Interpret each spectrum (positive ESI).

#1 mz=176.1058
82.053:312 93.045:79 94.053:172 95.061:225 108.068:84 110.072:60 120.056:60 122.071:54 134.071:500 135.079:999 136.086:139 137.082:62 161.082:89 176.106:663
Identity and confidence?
Fragments with one fitting formula: 161.082 C8H9N4+, 137.082 C6H9N4+, 134.071 C7H8N3+. Retention time: 6.9 min.

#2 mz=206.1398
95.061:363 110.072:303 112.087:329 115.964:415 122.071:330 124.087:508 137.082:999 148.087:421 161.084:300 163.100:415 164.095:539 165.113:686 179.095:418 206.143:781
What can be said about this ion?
Fragments with one fitting formula: 165.113 C8H13N4+, 137.082 C6H9N4+, 124.087 C6H10N3+. Retention time: 6.9 min.

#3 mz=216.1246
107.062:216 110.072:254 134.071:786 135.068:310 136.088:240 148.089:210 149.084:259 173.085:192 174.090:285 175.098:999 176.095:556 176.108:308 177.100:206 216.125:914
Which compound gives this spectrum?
Tentative composition C11H14N5+. The call may need more than this one scan. Retention time: 7.0 min.

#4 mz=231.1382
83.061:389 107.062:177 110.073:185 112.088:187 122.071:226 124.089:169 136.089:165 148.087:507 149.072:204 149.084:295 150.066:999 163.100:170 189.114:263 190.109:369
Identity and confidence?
Fragments with one fitting formula: 83.061 C4H7N2+. Retention time: 7.0 min.

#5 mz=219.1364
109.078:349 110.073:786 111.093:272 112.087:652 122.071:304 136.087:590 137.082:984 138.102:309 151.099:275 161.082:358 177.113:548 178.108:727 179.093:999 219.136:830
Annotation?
Possibly a dimer of the ion at 110.073. Fragments with one fitting formula: 138.102 C7H12N3+, 136.087 C7H10N3+, 112.087 C5H10N3+. Retention time: 7.0 min.

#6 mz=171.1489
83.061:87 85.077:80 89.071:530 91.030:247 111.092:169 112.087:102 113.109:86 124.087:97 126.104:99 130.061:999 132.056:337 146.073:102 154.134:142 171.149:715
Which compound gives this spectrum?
Tentative composition C9H19N2O+. The call may need more than this one scan. Retention time: 7.0 min.

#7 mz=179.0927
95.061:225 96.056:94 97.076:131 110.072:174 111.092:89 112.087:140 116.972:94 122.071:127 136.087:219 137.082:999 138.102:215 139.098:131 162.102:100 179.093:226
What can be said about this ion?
Likely formula C8H10N4O ([M+H]+, ion C8H11N4O+). Retention time: 7.0 min.

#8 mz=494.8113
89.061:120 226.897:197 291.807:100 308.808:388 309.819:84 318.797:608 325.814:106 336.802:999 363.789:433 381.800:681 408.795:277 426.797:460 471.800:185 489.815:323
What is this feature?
Likely inorganic or metal-containing ion. Retention time: 7.0 min.

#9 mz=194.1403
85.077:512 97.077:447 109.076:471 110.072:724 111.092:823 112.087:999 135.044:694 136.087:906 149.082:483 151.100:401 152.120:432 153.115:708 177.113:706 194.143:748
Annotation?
Formula candidates: C9H16N5+ 0.77. The first would be C9H15N5 as [M+H]+. Mass differences fit NH3 to 177.113, C2H7N to 149.082. Fragments with one fitting formula: 136.087 C7H10N3+, 111.092 C6H11N2+, 110.072 C5H8N3+. Commonly read as 110.072 (histidine immonium), though other structures fit. Retention time: 7.0 min.

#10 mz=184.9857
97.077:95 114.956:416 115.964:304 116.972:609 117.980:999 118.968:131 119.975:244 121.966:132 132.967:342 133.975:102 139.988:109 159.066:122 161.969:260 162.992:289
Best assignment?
Likely inorganic or metal-containing ion. Retention time: 7.0 min.

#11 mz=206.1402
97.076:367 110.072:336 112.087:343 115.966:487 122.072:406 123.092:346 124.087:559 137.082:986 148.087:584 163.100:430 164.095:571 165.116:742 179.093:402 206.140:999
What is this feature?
Tentative composition C10H16N5+. Retention time: 7.0 min.

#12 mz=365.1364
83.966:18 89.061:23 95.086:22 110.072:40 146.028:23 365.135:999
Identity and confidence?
The ion is C20H22NaO5+. Another ion of the same compound would help confirm this. Retention time: 7.1 min.

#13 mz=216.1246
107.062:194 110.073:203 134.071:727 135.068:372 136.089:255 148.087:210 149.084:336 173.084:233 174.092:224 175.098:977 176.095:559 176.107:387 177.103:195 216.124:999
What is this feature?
Tentative composition C11H14N5+. The call may need more than this one scan. Retention time: 7.1 min.

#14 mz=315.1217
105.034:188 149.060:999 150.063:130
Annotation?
[M+H]+ of C18H18O5; probably Diethylene glycol dibenzoate, O=C(OCCOCCOC(=O)c1ccccc1)c1ccccc1 or a near isomer. Retention time: 7.1 min.
Candidates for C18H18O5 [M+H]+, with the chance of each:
Diethylene glycol dibenzoate, O=C(OCCOCCOC(=O)c1ccccc1)c1ccccc1 (0.42)
none of these (0.58)

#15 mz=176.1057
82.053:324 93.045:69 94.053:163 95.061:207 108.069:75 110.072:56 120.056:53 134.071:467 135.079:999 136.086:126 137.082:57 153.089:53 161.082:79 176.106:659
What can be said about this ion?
Fragments with one fitting formula: 161.082 C8H9N4+, 137.082 C6H9N4+, 134.071 C7H8N3+. Retention time: 7.1 min.

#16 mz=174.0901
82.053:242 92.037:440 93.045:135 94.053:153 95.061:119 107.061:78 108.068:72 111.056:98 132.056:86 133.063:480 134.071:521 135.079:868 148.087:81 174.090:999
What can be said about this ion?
Fragments with one fitting formula: 134.071 C7H8N3+, 132.056 C7H6N3+, 107.061 C6H7N2+. Retention time: 7.1 min.

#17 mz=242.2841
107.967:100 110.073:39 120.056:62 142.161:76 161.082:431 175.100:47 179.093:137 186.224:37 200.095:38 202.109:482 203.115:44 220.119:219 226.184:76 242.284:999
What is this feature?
Tentative composition C16H36N+. Much of the strong signal is not assigned to this ion. Retention time: 7.2 min.

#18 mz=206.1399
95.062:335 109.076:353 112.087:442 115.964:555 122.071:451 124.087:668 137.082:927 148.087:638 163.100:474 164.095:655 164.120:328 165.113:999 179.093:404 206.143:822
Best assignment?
Formula candidates: C10H16N5+ 0.66. Fragments with one fitting formula: 165.113 C8H13N4+, 137.082 C6H9N4+, 124.087 C6H10N3+. Retention time: 7.2 min.

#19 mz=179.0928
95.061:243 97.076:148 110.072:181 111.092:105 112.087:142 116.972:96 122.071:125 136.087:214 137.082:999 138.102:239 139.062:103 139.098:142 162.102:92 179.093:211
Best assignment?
Likely formula C8H10N4O ([M+H]+, ion C8H11N4O+). Retention time: 7.2 min.

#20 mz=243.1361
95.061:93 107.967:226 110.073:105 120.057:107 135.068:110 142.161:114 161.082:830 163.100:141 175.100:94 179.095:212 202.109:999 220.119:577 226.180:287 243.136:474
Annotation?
The ion is C12H15N6+. Another ion of the same compound would help confirm this. Retention time: 7.2 min.

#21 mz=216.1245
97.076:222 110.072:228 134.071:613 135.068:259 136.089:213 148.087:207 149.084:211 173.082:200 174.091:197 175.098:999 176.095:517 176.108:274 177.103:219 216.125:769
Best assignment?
Tentative composition C11H14N5+. The call may need more than this one scan. Retention time: 7.2 min.

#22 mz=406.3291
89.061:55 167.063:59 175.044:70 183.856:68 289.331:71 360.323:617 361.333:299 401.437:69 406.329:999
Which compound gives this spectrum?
Tentative composition C23H45NNaO3+. This scan alone may not settle the call. Retention time: 7.2 min.
Candidates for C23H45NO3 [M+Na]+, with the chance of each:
Serinolamide A, CCCCCCCCCCCCCC=CCCC(=O)N(C)C(CO)COC (0.20)
none of these (0.80)

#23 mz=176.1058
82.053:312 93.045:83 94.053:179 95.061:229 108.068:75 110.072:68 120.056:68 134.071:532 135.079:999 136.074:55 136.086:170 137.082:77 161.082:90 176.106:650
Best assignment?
Fragments with one fitting formula: 161.082 C8H9N4+, 137.082 C6H9N4+, 134.071 C7H8N3+. Retention time: 7.2 min.

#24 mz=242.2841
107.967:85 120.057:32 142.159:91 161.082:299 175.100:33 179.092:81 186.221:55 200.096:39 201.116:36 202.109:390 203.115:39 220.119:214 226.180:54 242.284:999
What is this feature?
Tentative composition C16H36N+. Retention time: 7.3 min.

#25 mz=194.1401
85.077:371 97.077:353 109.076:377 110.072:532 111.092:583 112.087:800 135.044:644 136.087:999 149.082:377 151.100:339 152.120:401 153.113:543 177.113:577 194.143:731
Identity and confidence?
Mass differences fit NH3 to 177.113, C2H7N to 149.082. Fragments with one fitting formula: 153.113 C7H13N4+, 136.087 C7H10N3+, 111.092 C6H11N2+. Retention time: 7.3 min.

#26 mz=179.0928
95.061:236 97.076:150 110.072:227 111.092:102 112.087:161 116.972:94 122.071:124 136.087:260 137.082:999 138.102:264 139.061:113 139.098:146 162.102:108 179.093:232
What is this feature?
Likely formula C8H10N4O ([M+H]+, ion C8H11N4O+). Retention time: 7.3 min.

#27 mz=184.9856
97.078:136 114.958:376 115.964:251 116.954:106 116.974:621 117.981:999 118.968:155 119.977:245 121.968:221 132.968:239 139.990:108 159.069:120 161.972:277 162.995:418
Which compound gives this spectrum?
Likely inorganic or metal-containing ion. Retention time: 7.3 min.

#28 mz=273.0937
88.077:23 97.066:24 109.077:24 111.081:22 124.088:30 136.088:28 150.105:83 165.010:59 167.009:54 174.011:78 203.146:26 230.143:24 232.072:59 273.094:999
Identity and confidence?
Fragments with one fitting formula: 111.081 C7H11O+. Retention time: 7.3 min.

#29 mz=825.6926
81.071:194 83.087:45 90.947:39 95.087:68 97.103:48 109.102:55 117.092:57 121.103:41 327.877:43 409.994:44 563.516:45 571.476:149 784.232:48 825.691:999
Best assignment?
Tentative composition C48H93N2O8+. Retention time: 7.3 min.

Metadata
Organism listed for the study: Bike
Instrument: Q Exactive
Preparation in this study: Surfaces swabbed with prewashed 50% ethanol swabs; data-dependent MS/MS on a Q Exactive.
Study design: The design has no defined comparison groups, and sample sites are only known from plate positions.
Extract: 50% ethanol swab
Setting: bike and helmet surfaces
Material: swab of bike, helmet or lock surface
Title: Wide MS Course Human Habitat Group 1
